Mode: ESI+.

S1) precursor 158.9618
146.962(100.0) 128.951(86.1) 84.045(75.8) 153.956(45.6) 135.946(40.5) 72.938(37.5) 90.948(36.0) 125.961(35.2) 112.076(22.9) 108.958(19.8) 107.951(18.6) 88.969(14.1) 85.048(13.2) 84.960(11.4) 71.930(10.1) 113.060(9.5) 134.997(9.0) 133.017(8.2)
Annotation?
Reads as inorganic or metal-containing ion. (p = 0.80). It comes off at 7.0 min.

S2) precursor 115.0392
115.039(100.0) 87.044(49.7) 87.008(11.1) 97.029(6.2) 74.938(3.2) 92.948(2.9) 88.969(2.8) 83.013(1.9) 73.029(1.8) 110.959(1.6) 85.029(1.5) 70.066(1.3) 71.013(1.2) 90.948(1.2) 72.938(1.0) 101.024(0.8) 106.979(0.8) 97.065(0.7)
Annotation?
Likely formula C5H6O3 ([M+H]+, ion C5H7O3+). (p = 0.88). It comes off at 7.0 min.
Peaks: 115.039 C5H7O3+ (precursor); 97.029 C5H5O2+ loss of H2O; 87.044 C4H7O2+ loss of CO; 87.008 C3H3O3+ loss of C2H4
Candidates for C5H6O3 [M+H]+, with the chance of each: 2,3-dihydro-1,4-dioxepin-5-one, O=C1C=COCCO1 (0.10); 2H-pyran-4,5-diol, OC1=CCOC=C1O (0.03); something else (0.87)

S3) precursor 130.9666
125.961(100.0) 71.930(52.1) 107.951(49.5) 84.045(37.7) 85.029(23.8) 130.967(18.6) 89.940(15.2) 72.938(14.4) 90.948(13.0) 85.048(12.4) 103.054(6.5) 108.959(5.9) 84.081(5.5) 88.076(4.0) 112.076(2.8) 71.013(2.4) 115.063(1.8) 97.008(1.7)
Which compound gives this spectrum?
Reads as inorganic or metal-containing ion. (p = 0.80). It comes off at 7.1 min.

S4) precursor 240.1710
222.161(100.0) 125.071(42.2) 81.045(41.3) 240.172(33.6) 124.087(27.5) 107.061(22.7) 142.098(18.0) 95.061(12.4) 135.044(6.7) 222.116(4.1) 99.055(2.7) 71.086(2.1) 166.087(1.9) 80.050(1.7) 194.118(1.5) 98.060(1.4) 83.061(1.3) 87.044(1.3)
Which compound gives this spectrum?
[M+H]+ of C12H21N3O2, probably CCCCCC(=O)NC(CO)Cc1cnc[nH]1. Class: Fatty Acyls. (p = 0.73). It comes off at 7.1 min.
Peaks: 240.172 C12H22N3O2+ (precursor); 222.161 C12H20N3O+ loss of H2O; 142.098 C6H12N3O+ from *NC(CO)Cc1cnc[nH]1; 125.071 C6H9N2O+ from *C(CO)Cc1cnc[nH]1; 124.087 C6H10N3+; 107.061 C6H7N2+; 95.061 C5H7N2+; 81.045 C4H5N2+ from *Cc1cnc[nH]1
Candidates for C12H21N3O2 [M+H]+, with the chance of each: CCCCCC(=O)NC(CO)Cc1cnc[nH]1 (0.73); something else (0.27)

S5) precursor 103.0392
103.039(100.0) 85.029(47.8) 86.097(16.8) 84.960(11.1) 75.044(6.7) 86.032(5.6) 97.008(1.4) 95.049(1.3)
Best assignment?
Mass differences fit H2O to 85.029, CO to 75.044. By mass alone: 85.029 C4H5O2+, 75.044 C3H7O2+. It comes off at 7.1 min.

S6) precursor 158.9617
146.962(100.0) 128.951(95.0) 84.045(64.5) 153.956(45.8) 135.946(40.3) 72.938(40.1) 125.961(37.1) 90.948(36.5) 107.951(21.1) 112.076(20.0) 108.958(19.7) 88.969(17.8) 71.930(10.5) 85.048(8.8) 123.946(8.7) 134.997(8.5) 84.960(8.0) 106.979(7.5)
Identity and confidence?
Reads as inorganic or metal-containing ion. (p = 0.80). It comes off at 7.1 min.

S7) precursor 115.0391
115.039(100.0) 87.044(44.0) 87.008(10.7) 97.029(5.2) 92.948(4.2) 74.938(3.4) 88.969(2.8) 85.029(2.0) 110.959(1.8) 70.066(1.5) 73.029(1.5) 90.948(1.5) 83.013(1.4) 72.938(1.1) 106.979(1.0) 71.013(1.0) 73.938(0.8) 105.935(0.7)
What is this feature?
Likely formula C5H6O3 ([M+H]+, ion C5H7O3+). (p = 0.88). It comes off at 7.2 min.
Peaks: 115.039 C5H7O3+ (precursor); 97.029 C5H5O2+ loss of H2O; 87.044 C4H7O2+ loss of CO; 87.008 C3H3O3+ loss of C2H4; 85.029 C4H5O2+ loss of CH2O
Candidates for C5H6O3 [M+H]+, with the chance of each: 2,3-dihydro-1,4-dioxepin-5-one, O=C1C=COCCO1 (0.10); 2H-pyran-4,5-diol, OC1=CCOC=C1O (0.03); something else (0.87)

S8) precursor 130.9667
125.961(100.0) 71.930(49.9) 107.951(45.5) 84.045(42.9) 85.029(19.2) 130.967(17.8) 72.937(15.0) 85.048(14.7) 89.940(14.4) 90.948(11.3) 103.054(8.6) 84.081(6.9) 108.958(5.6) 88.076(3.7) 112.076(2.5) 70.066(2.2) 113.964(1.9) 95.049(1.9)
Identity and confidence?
Reads as inorganic or metal-containing ion. (p = 0.80). It comes off at 7.2 min.

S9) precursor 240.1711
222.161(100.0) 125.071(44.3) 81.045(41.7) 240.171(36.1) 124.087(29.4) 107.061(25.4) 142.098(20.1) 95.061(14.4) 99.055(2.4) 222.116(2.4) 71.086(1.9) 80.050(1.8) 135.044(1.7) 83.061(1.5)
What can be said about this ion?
[M+H]+ of C12H21N3O2, probably CCCCCC(=O)NC(CO)Cc1cnc[nH]1. Class: Fatty Acyls. (p = 0.73). It comes off at 7.2 min.
Peaks: 240.171 C12H22N3O2+ (precursor); 222.161 C12H20N3O+ loss of H2O; 142.098 C6H12N3O+ from *NC(CO)Cc1cnc[nH]1; 125.071 C6H9N2O+ from *C(CO)Cc1cnc[nH]1; 124.087 C6H10N3+; 107.061 C6H7N2+; 95.061 C5H7N2+; 81.045 C4H5N2+ from *Cc1cnc[nH]1
Candidates for C12H21N3O2 [M+H]+, with the chance of each: CCCCCC(=O)NC(CO)Cc1cnc[nH]1 (0.73); something else (0.27)

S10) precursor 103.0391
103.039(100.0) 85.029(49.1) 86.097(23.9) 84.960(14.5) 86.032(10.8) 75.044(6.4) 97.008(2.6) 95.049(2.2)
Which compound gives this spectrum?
Mass differences fit H2O to 85.029, CO to 75.044. By mass alone: 85.029 C4H5O2+, 75.044 C3H7O2+. It comes off at 7.3 min.

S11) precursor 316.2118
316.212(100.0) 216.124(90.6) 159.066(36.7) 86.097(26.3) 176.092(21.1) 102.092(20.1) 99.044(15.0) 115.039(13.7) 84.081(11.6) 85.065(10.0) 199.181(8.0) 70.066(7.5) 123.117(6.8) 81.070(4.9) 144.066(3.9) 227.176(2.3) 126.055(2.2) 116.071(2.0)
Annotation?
[M+H]+ of C16H29NO5; best candidate, uncertain: COC(=O)CCC(=O)OCCN1C(C)(C)CC(O)CC1(C)C. (p = 0.64). It comes off at 7.5 min.
Peaks: 316.212 C16H30NO5+ (precursor); 216.124 C10H18NO4+; 176.092 C7H14NO4+; 159.066 C7H11O4+; 144.066 C6H10NO3+; 123.117 C9H15+; 115.039 C5H7O3+; 102.092 C5H12NO+; 99.044 C5H7O2+; 86.097 C5H12N+; 85.065 C5H9O+; 84.081 C5H10N+; 81.070 C6H9+; 70.066 C4H8N+
Candidates for C16H29NO5 [M+H]+, with the chance of each: COC(=O)CCC(=O)OCCN1C(C)(C)CC(O)CC1(C)C (0.64); C=C(CC(=O)OC)OOCCN1C(C)(C)CC(O)CC1(C)C (0.06); COC(=O)CCC(=O)OCCN1C(C)(C)CCC(O)C1(C)C (0.03); something else (0.27)

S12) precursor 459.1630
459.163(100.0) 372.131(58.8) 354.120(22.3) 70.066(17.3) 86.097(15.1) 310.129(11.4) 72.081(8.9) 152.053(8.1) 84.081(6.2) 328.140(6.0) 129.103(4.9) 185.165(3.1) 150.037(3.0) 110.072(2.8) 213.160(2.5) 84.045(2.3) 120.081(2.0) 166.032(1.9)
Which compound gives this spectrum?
Tentative formulas, best first: C20H31N2O6S2+ (97% of fragment height). By mass alone: 129.103 C6H13N2O+, 86.097 C5H12N+, 84.081 C5H10N+, 72.081 C4H10N+, 70.066 C4H8N+. Possible markers: 86.097 (leucine or isoleucine immonium), 70.066 (proline immonium). It comes off at 7.7 min.

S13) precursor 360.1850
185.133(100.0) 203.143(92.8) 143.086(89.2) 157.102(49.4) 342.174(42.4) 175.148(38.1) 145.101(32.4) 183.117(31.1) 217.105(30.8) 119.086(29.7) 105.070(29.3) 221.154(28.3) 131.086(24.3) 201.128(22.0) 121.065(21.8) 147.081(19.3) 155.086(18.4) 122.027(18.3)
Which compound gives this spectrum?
Tentative composition C17H30NO5S+. (p = 0.50). It comes off at 7.8 min.
Peaks: 342.174 C17H28NO4S+ loss of H2O; 221.154 C14H21O2+; 217.105 C14H17S+; 203.143 C14H19O+; 201.128 C14H17O+; 185.133 C14H17+; 183.117 C14H15+; 175.148 C13H19+; 157.102 C12H13+; 155.086 C12H11+; 147.081 C10H11O+; 145.101 C11H13+; 143.086 C11H11+; 131.086 C10H11+; 122.027 C3H8NO2S+; 121.065 C8H9O+; 119.086 C9H11+; 105.070 C8H9+

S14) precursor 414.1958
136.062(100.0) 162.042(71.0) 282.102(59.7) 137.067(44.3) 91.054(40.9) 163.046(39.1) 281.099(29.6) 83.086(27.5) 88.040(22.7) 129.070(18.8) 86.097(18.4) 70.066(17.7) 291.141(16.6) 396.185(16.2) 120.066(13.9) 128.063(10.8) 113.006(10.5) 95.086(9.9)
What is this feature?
Mass differences fit H2O to 396.185. By mass alone: 129.070 C10H9+, 120.066 C4H10NO3+, 95.086 C7H11+, 91.054 C7H7+, 88.040 C3H6NO2+, 86.097 C5H12N+, 83.086 C6H11+, 70.066 C4H8N+. Possible markers: 91.054 (benzyl or tropylium), 86.097 (leucine or isoleucine immonium), 70.066 (proline immonium). It comes off at 8.1 min.

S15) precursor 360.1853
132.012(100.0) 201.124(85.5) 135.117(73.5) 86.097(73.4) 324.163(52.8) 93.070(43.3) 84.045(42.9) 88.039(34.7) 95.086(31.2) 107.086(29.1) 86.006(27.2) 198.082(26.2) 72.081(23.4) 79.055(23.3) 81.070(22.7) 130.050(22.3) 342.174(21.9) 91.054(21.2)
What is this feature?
Mass differences fit H2O to 342.174, 2 H2O to 324.163. By mass alone: 135.117 C10H15+, 130.050 C5H8NO3+, 107.086 C8H11+, 95.086 C7H11+, 93.070 C7H9+, 91.054 C7H7+, 88.039 C3H6NO2+, 86.097 C5H12N+, 84.045 C4H6NO+, 81.070 C6H9+, 79.055 C6H7+, 72.081 C4H10N+. Possible markers: 91.054 (benzyl or tropylium), 86.097 (leucine or isoleucine immonium), 84.045 (glutamate or glutamine fragment). It comes off at 8.1 min.

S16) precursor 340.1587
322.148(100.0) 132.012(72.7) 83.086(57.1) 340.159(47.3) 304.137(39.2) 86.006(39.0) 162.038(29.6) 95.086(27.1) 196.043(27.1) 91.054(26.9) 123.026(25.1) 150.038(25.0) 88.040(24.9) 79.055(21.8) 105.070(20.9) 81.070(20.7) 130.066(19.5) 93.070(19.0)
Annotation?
Tentative composition C17H26NO4S+. (p = 0.54). It comes off at 8.2 min.
Peaks: 340.159 C17H26NO4S+ (precursor); 322.148 C17H24NO3S+ loss of H2O; 304.137 C17H22NO2S+ loss of 2 H2O; 196.043 C9H10NO2S+; 162.038 C9H8NS+; 150.038 C8H8NS+; 132.012 C4H6NO2S+; 130.066 C9H8N+; 123.026 C7H7S+; 105.070 C8H9+; 95.086 C7H11+; 93.070 C7H9+; 91.054 C7H7+; 88.040 C3H6NO2+; 86.006 C3H4NS+; 83.086 C6H11+; 81.070 C6H9+; 79.055 C6H7+

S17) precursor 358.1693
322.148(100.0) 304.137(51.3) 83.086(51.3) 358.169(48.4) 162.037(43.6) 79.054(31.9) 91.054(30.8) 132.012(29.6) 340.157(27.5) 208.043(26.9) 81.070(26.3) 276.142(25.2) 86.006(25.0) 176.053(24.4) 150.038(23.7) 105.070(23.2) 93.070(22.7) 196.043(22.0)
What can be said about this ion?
Tentative formulas, best first: C17H28NO5S+ (95% of fragment height). Assuming C17H28NO5S+: assigned ions: 340.157 C17H26NO4S+, 322.148 C17H24NO3S+, 304.137 C17H22NO2S+, 276.142 C16H22NOS+, 196.043 C9H10NO2S+, 176.053 C10H10NS+, 162.037 C9H8NS+, 150.038 C8H8NS+, 132.012 C4H6NO2S+, 105.070 C8H9+, 93.070 C7H9+, 91.054 C7H7+, 86.006 C3H4NS+, 83.086 C6H11+, 81.070 C6H9+, 79.054 C6H7+. Mass differences fit 2 H2O to 322.148, 3 H2O to 304.137. It comes off at 8.2 min.

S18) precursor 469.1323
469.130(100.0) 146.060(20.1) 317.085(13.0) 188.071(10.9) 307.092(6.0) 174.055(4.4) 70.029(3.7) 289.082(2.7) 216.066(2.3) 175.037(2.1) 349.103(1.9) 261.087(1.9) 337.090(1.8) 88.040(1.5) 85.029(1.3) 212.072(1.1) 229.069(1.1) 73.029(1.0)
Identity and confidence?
Composition C19H26NaO12+; not identified further. It comes off at 8.2 min.

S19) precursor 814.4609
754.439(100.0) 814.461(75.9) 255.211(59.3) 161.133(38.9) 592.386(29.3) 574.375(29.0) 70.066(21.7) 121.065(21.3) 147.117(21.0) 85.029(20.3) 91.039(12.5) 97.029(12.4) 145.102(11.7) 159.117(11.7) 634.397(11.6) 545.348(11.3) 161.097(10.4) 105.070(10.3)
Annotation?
Likely formula C41H67NO15 ([M+H]+, ion C41H68NO15+). Class: Steroids and steroid derivatives. (p = 0.75). It comes off at 8.3 min.
Peaks: 814.461 C41H68NO15+ (precursor); 754.439 C39H64NO13+ loss of C2H4O2; 634.397 C35H56NO9+; 592.386 C33H54NO8+; 574.375 C33H52NO7+; 545.348 C32H49O7+; 255.211 C19H27+; 161.133 C12H17+; 161.097 C11H13O+; 159.117 C12H15+; 147.117 C11H15+; 145.102 C11H13+; 121.065 C8H9O+; 105.070 C8H9+; 97.029 C5H5O2+; 91.039 C3H7O3+; 85.029 C4H5O2+; 70.066 C4H8N+

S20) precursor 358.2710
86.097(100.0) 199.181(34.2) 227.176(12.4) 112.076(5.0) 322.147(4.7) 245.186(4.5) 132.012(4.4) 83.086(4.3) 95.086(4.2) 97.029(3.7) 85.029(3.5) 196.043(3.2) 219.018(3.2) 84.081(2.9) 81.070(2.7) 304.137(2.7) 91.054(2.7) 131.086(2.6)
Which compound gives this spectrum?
Likely formula C18H35N3O4 ([M+H]+, ion C18H36N3O4+). (p = 0.94). It comes off at 8.3 min.
Peaks: 245.186 C12H25N2O3+; 227.176 C12H23N2O2+; 199.181 C11H23N2O+; 112.076 C6H10NO+; 95.086 C7H11+; 86.097 C5H12N+; 83.086 C6H11+
Candidates for C18H35N3O4 [M+H]+, with the chance of each: Leu-leu-leu, CC(C)CC(N)C(=O)NC(CC(C)C)C(=O)NC(CC(C)C)C(=O)O (0.16); something else (0.84)

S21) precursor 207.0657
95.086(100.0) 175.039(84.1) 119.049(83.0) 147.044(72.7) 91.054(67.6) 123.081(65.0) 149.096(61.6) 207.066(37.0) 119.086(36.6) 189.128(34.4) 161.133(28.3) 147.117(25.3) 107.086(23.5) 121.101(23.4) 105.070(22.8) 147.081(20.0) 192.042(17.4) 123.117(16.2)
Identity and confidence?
[M+H-H2O]+ of C11H12O5; best candidate, uncertain: Sinapic acid, COc1cc(C=CC(=O)O)cc(OC)c1O. Class: Cinnamic acids and derivatives. (p = 0.62). It comes off at 8.3 min.
Peaks: 207.066 C11H11O4+ (precursor); 192.042 C10H8O4+•; 175.039 C10H7O3+ loss of CH4O; 147.044 C9H7O2+ loss of C2H4O2; 123.081 C8H11O+ loss of C3O3; 119.086 C9H11+ loss of C2O4; 119.049 C8H7O+ loss of C3H4O3; 107.086 C8H11+ loss of C3O4; 105.070 C8H9+; 91.054 C7H7+
Candidates for C11H12O5 [M+H-H2O]+, with the chance of each: Sinapic acid, COc1cc(C=CC(=O)O)cc(OC)c1O (0.62); something else (0.38)

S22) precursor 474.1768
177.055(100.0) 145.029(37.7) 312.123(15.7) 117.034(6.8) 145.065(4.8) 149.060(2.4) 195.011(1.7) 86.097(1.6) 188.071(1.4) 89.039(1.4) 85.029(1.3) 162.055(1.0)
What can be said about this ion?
Likely formula C24H27NO9 ([M+H]+, ion C24H28NO9+). (p = 0.81). It comes off at 8.3 min.
Peaks: 312.123 C18H18NO4+; 177.055 C10H9O3+; 145.065 C10H9O+; 145.029 C9H5O2+; 117.034 C8H5O+

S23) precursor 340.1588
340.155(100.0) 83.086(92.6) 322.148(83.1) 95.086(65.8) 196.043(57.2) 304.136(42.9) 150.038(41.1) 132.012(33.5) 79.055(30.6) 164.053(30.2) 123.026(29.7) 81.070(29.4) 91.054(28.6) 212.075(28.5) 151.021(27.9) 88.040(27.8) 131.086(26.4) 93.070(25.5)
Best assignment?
Tentative formulas, best first: C17H26NO4S+ (100% of fragment height). Top candidate: [M+H]+ of C17H25NO4S. Assuming C17H26NO4S+: peaks explained: 322.148 C17H24NO3S+, 304.136 C17H22NO2S+, 212.075 C10H14NO2S+, 196.043 C9H10NO2S+, 164.053 C9H10NS+, 151.021 C8H7OS+, 150.038 C8H8NS+, 132.012 C4H6NO2S+, 131.086 C10H11+, 123.026 C7H7S+, 95.086 C7H11+, 93.070 C7H9+, 91.054 C7H7+, 88.040 C3H6NO2+, 83.086 C6H11+, 81.070 C6H9+, 79.055 C6H7+. Mass differences fit H2O to 322.148. It comes off at 8.3 min.

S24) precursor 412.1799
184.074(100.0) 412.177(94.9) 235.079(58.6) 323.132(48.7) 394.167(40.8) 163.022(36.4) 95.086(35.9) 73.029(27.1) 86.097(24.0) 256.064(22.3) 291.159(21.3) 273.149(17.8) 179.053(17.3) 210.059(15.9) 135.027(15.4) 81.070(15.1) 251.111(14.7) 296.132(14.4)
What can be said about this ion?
Tentative formulas, best first: C20H30NO6S+ (100% of fragment height). Top candidate: [M+H]+ of C20H29NO6S. Assuming C20H30NO6S+: main product ions: 394.167 C20H28NO5S+, 323.132 C17H23O4S+, 296.132 C15H22NO3S+, 291.159 C17H23O4+, 273.149 C17H21O3+, 256.064 C11H14NO4S+, 251.111 C14H19O2S+, 235.079 C13H15O2S+, 210.059 C10H12NO2S+, 179.053 C10H11OS+, 163.022 C9H7OS+, 135.027 C8H7S+, 95.086 C7H11+, 86.097 C5H12N+, 81.070 C6H9+, 73.029 C3H5O2+. It comes off at 8.3 min.

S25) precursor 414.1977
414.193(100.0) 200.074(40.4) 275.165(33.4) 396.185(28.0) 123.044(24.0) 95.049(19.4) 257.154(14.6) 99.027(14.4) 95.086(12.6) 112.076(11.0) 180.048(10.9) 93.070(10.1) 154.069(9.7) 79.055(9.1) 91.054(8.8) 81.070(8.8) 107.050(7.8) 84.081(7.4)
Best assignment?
By mass alone: 123.044 C7H7O2+, 112.076 C6H10NO+, 107.050 C7H7O+, 95.086 C7H11+, 95.049 C6H7O+, 93.070 C7H9+, 91.054 C7H7+, 84.081 C5H10N+, 81.070 C6H9+, 79.055 C6H7+. Possible markers: 91.054 (benzyl or tropylium), 84.081 (lysine or pipecolate immonium). It comes off at 8.3 min.

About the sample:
Organism or sample type: Solanum lycopersicum
Acquired on: Q Exactive
Preparation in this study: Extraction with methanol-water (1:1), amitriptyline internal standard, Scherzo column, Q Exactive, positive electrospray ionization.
Material: Mesocarp
Extract: methanol-water (1:1)
Method: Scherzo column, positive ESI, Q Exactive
Title: Tomato Endophyte Positive Mode
Tags: Tomato, Endophyte
Accession: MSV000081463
